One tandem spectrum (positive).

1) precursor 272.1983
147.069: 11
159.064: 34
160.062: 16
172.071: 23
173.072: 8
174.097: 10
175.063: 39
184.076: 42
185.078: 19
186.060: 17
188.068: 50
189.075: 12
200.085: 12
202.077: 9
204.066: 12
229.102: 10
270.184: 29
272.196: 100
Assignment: Likely magnesium adduct ion: MgC13H27N3Na+. This scan alone may not settle the call. Estimated probability 0.68. It comes off at 437 s.

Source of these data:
Species: Pseudomonas aeruginosa
MS platform: microTOF LC
Strain: PA14
Genotype: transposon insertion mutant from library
Extract: ethyl acetate/methanol
Dataset: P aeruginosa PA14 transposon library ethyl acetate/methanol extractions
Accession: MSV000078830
